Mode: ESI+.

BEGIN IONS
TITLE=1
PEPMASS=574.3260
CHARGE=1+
313.274 100 C19H37O3+
239.237 26 C16H31O+
95.086 15 C7H11+
109.101 10 C8H13+
83.086 10 C6H11+
331.284 9 C19H39O4+
85.101 8 C6H13+
81.070 8 C6H9+
97.101 5 C7H13+
257.248 4 C16H33O2+
539.291 4
123.117 4
303.370 3
385.808 3
END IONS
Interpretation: Tentatively the lipid SQMG 16:0 (C25H48O11S, [M+NH4]+). Elutes at 291 s.

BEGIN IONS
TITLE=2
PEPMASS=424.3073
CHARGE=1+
164.057 100 C6H6N5O+
152.057 51 C5H6N5O+
424.307 51 C25H38N5O+ precursor
149.133 13 C11H17+
109.101 10 C8H13+
135.117 6 C10H15+
205.195 6 C15H25+
95.085 6 C7H11+
153.041 4
107.085 4
81.070 4
163.148 4
123.117 4
121.101 3
220.119 2
93.070 2
288.181 2
135.030 1
END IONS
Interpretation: Best ion formula, uncertain: C25H38N5O+. Elutes at 315 s.
Possible structures for C25H37N5O [M+H]+ (probability): C=C1CCCC2C1(C)CCC(C)C2(C)CCC1(C)CCn2cnc3ncnc(c32)N1O 17%; C=C1CCC2C(C)(C)CCCC2(C)C1CCC(C)=CCn1c(=O)[nH]c2ncnc(N)c21 (in silico) 6%; none of these 77%

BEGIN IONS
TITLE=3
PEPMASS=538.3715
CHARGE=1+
417.298 100 C24H42NaO4+
140.068 60 C5H11NNaO2+
435.308 40 C24H44NaO5+
538.371 31 C28H53NNaO7+ precursor
451.303 13 C24H44NaO6+
421.292 4 C23H42NaO5+
114.089 1
END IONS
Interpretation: Best ion formula, uncertain: C28H53NNaO7+. This scan alone may not settle the call. Elutes at 315 s.

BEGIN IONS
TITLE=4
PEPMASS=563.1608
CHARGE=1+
563.162 100 C36H23N2O5+ precursor
535.165 96 C35H23N2O4+
507.167 32
385.132 19 C27H17N2O+
545.150 18 C36H21N2O4+
491.175 15 C34H23N2O2+
517.156 14 C35H21N2O3+
413.126 14
417.128 11 C32H17O+
479.175 11 C33H23N2O2+
519.170 11 C35H23N2O3+
234.091 10 C16H12NO+
107.049 8 C7H7O+
389.127 8 C26H17N2O2+
441.126 7
361.135 7 C25H17N2O+
262.086 7 C17H12NO2+
121.029 7 C7H5O2+
END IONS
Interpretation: Best ion formula, uncertain: C36H23N2O5+. Elutes at 278 s.

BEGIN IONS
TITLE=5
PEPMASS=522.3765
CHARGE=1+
435.308 100 C24H44NaO5+
522.376 55 C28H53NNaO6+ precursor
419.313 23 C24H44NaO4+
184.074 5
170.058 2
351.097 2
407.998 2
413.293 2
END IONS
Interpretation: Composition C28H53NNaO6+; not identified further. This scan alone may not settle the call. Elutes at 322 s.

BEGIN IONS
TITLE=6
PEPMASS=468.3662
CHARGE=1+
381.298 100 C21H42NaO4+
468.366 40 C25H51NNaO5+ precursor
365.303 30 C21H42NaO3+
293.090 1
END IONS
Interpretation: Best ion formula, uncertain: C25H51NNaO5+. This scan alone may not settle the call. Elutes at 308 s.

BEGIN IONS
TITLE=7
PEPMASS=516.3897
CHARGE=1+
252.144 100 C10H22NO6+
516.390 45 C28H54NO7+ precursor
498.379 33 C28H52NO6+
118.086 19 C5H12NO2+
454.389 5 C27H52NO4+
100.076 3
436.378 3
216.123 3
160.097 2
178.108 2
89.023 1
84.081 1
104.107 1
95.086 1
END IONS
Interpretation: [M+H]+ of C28H53NO7; a weak lead is LDGCC 18:1, CCCCCCCCC=CCCCCCCCC(=O)OCC(O)COC(OCC[N+](C)(C)C)C(=O)[O-] or something close to it. Elutes at 315 s.
Possible structures for C28H53NO7 [M+H]+ (probability): LDGCC 18:1, CCCCCCCCC=CCCCCCCCC(=O)OCC(O)COC(OCC[N+](C)(C)C)C(=O)[O-] 28%; none of these 72%

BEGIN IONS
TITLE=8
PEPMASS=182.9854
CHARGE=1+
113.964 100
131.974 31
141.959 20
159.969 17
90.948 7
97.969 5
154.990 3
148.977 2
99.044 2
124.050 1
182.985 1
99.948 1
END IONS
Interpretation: Likely inorganic or metal-containing ion. Elutes at 254 s.

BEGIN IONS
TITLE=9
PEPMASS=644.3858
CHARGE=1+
285.243 100 C17H33O3+
303.253 21 C17H35O4+
211.206 19 C14H27O+
95.086 9 C7H11+
85.101 8 C6H13+
85.029 8 C4H5O2+
81.070 7 C6H9+
145.050 6 C6H9O4+
123.117 6 C9H15+
91.039 5 C3H7O3+
109.102 5 C8H13+
112.070 5
161.201 4
196.886 4
91.863 4
END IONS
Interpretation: Best ion formula, uncertain: C29H58NO14+. Elutes at 262 s.

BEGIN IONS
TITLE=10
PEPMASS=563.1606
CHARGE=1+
563.160 100 C36H23N2O5+ precursor
318.077 87 C19H12NO4+
545.149 50 C36H21N2O4+
173.024 14
232.076 8 C16H10NO+
535.159 6
191.034 6 C10H7O4+
244.077 4
556.848 4
154.029 4
350.204 4
117.878 4
190.087 3
140.045 3
85.956 3
END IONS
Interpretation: Best ion formula, uncertain: C36H23N2O5+. Elutes at 294 s.

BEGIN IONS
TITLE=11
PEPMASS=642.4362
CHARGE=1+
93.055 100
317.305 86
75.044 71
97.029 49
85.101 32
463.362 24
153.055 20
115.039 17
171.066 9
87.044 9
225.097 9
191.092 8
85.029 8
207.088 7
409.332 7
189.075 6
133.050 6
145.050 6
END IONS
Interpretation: Ranked ion formulas (unconfirmed): C38H60NO7+ (97% of fragment height). Top candidate: [M+H]+ of C38H59NO7. If C38H60NO7+: peaks explained: 463.362 C25H51O7+, 409.332 C25H45O4+, 317.305 C19H41O3+, 225.097 C8H17O7+, 191.092 C8H15O5+, 189.075 C8H13O5+, 171.066 C8H11O4+, 153.055 C8H9O3+, 145.050 C6H9O4+, 133.050 C5H9O4+, 115.039 C5H7O3+, 97.029 C5H5O2+, 93.055 C3H9O3+, 87.044 C4H7O2+, 85.101 C6H13+, 85.029 C4H5O2+, 75.044 C3H7O2+. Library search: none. Elutes at 315 s.

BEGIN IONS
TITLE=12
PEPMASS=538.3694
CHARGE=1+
417.298 100 C24H42NaO4+
140.068 58 C5H11NNaO2+
538.363 40
435.310 31
451.284 31
140.139 6
335.170 5
406.487 5
97.101 4 C7H13+
END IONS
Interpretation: Best ion formula, uncertain: C28H53NNaO7+. This scan alone may not settle the call. Elutes at 317 s.

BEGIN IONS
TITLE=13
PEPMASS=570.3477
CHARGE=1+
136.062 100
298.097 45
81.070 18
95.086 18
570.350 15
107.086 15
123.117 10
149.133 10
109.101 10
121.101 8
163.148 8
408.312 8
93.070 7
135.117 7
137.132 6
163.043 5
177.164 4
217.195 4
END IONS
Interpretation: Fragments with one fitting formula: 163.148 C12H19+, 149.133 C11H17+, 137.132 C10H17+, 136.062 C5H6N5+, 135.117 C10H15+, 123.117 C9H15+, 121.101 C9H13+, 109.101 C8H13+, 107.086 C8H11+, 95.086 C7H11+, 93.070 C7H9+, 81.070 C6H9+. Formula: undetermined. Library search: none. Elutes at 290 s.

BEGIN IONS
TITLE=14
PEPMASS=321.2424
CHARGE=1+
303.232 100 C20H31O2+
275.237 29 C19H31O+
191.143 11 C13H19O+
107.086 9 C8H11+
285.221 8 C20H29O+
179.143 7 C12H19O+
321.242 6 C20H33O3+ precursor
133.101 6 C10H13+
95.085 5 C7H11+
119.085 5 C9H11+
175.148 5 C13H19+
247.242 5 C18H31+
121.101 5 C9H13+
149.096 4 C10H13O+
159.117 4 C12H15+
257.226 4
135.080 4
149.133 3
END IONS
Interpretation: [M+H]+ of C20H32O3; a weak lead is 12,15-Epoxy-13,14-dimethyloctadeca-12,14,16-trienoic acid, CC=Cc1oc(CCCCCCCCCCC(=O)O)c(C)c1C or something close to it. Elutes at 264 s.
Possible structures for C20H32O3 [M+H]+ (probability): 12,15-Epoxy-13,14-dimethyloctadeca-12,14,16-trienoic acid, CC=Cc1oc(CCCCCCCCCCC(=O)O)c(C)c1C 56%; 6-Oxocativic acid, CC1=CC(=O)C2C(C)(C)CCCC2(C)C1CCC(C)CC(=O)O 6%; none of these 38%

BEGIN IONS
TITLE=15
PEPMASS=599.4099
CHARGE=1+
221.154 100 C14H21O2+
165.091 58 C10H13O2+
599.410 43 C40H55O4+ precursor
203.143 25 C14H19O+
247.170 18 C16H23O2+
147.080 17 C10H11O+
119.086 14 C9H11+
287.201 13 C19H27O2+
157.101 12 C12H13+
121.101 10 C9H13+
145.101 10 C11H13+
171.117 9 C13H15+
137.096 9 C9H13O+
163.112 8 C11H15O+
185.133 8 C14H17+
391.264 8 C27H35O2+
427.285 7 C27H39O4+
93.070 7 C7H9+
END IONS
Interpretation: Best ion formula, uncertain: C40H55O4+. Elutes at 313 s.

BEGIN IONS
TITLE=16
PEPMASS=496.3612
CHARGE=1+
409.293 100 C22H42NaO5+
496.361 45 C26H51NNaO6+ precursor
393.298 21 C22H42NaO4+
174.149 1
END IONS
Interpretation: Best ion formula, uncertain: C26H51NNaO6+. This scan alone may not settle the call. Elutes at 310 s.

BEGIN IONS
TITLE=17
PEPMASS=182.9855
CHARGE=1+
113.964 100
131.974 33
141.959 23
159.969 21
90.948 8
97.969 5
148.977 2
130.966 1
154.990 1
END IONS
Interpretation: Likely inorganic or metal-containing ion. Elutes at 123 s.

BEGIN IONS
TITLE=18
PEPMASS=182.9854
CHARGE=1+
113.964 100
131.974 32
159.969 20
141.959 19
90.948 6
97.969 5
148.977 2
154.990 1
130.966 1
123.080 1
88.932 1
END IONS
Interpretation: Likely inorganic or metal-containing ion. Elutes at 141 s.

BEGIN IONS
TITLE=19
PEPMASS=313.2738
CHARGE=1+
313.274 100 C19H37O3+ precursor
95.085 24 C7H11+
85.101 20 C6H13+
81.070 17 C6H9+
83.086 15 C6H11+
109.101 13 C8H13+
130.065 11
131.069 11
257.247 6 C16H33O2+
248.903 6
97.101 6 C7H13+
267.193 5
239.236 4
103.075 4 C5H11O2+
295.188 3
243.066 3
123.117 3 C9H15+
81.066 3
END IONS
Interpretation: Tentatively the lipid MG 16:0 (C19H38O4, [M+H-H2O]+). Elutes at 318 s.

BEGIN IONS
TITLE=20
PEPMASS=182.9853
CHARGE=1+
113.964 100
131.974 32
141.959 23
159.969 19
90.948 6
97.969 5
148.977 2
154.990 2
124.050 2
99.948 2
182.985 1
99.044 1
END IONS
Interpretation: Likely inorganic or metal-containing ion. Elutes at 259 s.

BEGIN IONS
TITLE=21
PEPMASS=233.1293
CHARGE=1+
156.081 100 C11H10N+
130.065 82 C9H8N+
174.091 43 C11H12NO+
215.118 14 C13H15N2O+
233.129 6 C13H17N2O2+ precursor
129.070 5 C10H9+
160.076 5 C10H10NO+
132.081 5 C9H10N+
159.092 4
118.065 3
173.108 3
191.118 3
177.102 2
131.110 1
97.966 1
END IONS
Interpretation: [M+H]+ of C13H16N2O2; best candidate, uncertain: N-acetyl-l-tryptophanol, CC(=O)NC(CO)Cc1c[nH]c2ccccc12. Likely class: Indoles and derivatives. Elutes at 158 s.
Possible structures for C13H16N2O2 [M+H]+ (probability): N-acetyl-l-tryptophanol, CC(=O)NC(CO)Cc1c[nH]c2ccccc12 62%; none of these 38%

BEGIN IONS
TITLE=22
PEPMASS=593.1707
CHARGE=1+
533.149 100 C35H21N2O4+
137.060 87 C8H9O2+
561.145 69 C36H21N2O5+
517.155 46 C35H21N2O3+
544.141 30 C36H20N2O4+•
560.136 27 C36H20N2O5+•
505.154 24 C34H21N2O3+
387.113 22 C26H15N2O2+
516.143 20 C32H22NO6+
277.074 19 C17H11NO3+•
272.071 17 C18H10NO2+
489.161 14 C34H21N2O2+
292.097 14 C18H14NO3+
244.076 14 C17H10NO+
477.161 13 C33H21N2O2+
359.118 12 C25H15N2O+
439.107 12 C29H15N2O3+
565.178 11 C36H25N2O5+
END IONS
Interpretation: Best ion formula, uncertain: C37H25N2O6+. Elutes at 286 s.

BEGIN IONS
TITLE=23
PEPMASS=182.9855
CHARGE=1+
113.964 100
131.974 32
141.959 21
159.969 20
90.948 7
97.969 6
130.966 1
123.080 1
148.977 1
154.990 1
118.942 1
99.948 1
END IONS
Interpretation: Likely inorganic or metal-containing ion. Elutes at 128 s.

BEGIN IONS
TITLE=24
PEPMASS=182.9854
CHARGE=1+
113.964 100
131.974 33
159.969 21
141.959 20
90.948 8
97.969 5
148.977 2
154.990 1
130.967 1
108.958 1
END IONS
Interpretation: Likely inorganic or metal-containing ion. Elutes at 117 s.

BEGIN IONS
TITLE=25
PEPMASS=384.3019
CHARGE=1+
112.051 100 C4H6N3O+
384.301 40 C24H38N3O+ precursor
95.086 25 C7H11+
121.101 18 C9H13+
107.086 13 C8H11+
109.101 11 C8H13+
81.070 7 C6H9+
135.117 6 C10H15+
149.132 5 C11H17+
93.070 5 C7H9+
123.117 4 C9H15+
191.180 4 C14H23+
177.164 4 C13H21+
163.148 4
119.085 3
124.051 3
217.195 2
133.101 2
END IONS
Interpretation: C24H38N3O+; most likely C24H37N3O as [M+H]+. No structure assigned. Elutes at 284 s.

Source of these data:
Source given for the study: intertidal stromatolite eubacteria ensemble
MS platform: Q Exactive
Preparation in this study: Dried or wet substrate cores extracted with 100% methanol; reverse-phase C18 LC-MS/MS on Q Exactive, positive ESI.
Setting: Middle of pool
Method: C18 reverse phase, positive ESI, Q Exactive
Time: day 2
Core depth: top
Extract: methanol (100%)
Material: stromatolite substrate core
Study: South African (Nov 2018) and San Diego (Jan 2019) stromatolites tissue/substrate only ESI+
